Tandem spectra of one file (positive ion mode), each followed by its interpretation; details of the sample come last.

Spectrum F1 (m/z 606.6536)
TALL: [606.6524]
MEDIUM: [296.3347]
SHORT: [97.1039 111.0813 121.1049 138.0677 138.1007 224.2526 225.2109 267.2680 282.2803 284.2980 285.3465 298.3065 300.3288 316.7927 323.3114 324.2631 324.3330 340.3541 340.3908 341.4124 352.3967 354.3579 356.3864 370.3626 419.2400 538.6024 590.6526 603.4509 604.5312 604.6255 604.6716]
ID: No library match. Candidate ion formulas, none certain: C41H84NO+ 0.20. Fragments with one fitting formula: 111.0813 C7H11O+. tR 11.4 min.

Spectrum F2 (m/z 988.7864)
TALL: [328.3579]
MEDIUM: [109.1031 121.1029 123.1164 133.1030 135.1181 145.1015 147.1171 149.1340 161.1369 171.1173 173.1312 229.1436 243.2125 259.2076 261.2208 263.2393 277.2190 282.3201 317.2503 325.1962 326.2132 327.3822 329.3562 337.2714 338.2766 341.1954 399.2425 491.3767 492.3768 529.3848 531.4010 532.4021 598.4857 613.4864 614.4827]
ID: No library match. Formula: undetermined. Fragments with one fitting formula: 171.1173 C13H15+, 149.1340 C11H17+, 147.1171 C11H15+, 145.1015 C11H13+, 135.1181 C10H15+, 121.1029 C9H13+. tR 10.3 min.

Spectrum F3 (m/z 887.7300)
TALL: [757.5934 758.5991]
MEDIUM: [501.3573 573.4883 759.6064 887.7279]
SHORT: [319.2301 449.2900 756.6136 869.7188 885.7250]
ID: Best ion formula, uncertain: C53H100NaO8+. tR 11.5 min.

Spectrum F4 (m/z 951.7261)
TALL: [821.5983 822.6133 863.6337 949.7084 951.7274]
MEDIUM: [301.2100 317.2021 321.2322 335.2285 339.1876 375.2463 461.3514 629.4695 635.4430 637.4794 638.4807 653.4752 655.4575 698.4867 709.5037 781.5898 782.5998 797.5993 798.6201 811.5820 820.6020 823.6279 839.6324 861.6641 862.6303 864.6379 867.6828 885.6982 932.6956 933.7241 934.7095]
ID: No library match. Formula: undetermined. Precursor loses NH3 to 934.7095, H2O to 933.7241. tR 11.0 min.

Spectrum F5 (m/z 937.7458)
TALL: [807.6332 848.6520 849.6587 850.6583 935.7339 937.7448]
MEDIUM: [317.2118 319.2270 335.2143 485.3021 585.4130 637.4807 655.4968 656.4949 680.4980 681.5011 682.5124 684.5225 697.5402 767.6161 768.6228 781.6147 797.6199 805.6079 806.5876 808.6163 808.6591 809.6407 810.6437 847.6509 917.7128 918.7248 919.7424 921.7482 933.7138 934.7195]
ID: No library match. Formula: undetermined. Precursor loses H2O to 919.7424. tR 11.5 min.

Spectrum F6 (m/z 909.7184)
TALL: [783.6127 821.6319 [C50H86NaO7+ loss of C5H12O] 822.6383 [C50H87NaO7+•] 823.6422 [C50H88NaO7+ loss of C5H10O] 909.7127 [C55H98NaO8+ (precursor)]]
MEDIUM: [317.2105 [C18H30NaO3+] 335.2132 449.2910 450.2886 461.3555 475.3124 577.5248 [C37H69O4+] 599.5063 629.4748 [C37H66NaO6+] 656.5049 657.5085 658.5112 669.5031 671.5303 [C42H71O6+] 739.5861 740.5876 741.5953 769.5952 [C46H82NaO7+] 771.6326 [C52H83O4+] 779.5723 779.6218 [C48H84NaO6+] 780.5916 [C47H81NaO7+•] 781.6307 [C48H86NaO6+] 782.6258 784.6168 824.6220 [C49H85NaO8+•] 824.6688 891.7097 [C55H96NaO7+ loss of H2O] 892.7139 [C55H97NaO7+•] 893.7148 894.7244]
ID: Best ion formula, uncertain: C55H98NaO8+. tR 11.5 min.

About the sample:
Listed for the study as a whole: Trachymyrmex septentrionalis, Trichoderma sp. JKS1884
Instrument: maXis
Run details: material: fungus garden; extract: dichloromethane:methanol 2:1; time: day 4; treatment: PBS control
Title: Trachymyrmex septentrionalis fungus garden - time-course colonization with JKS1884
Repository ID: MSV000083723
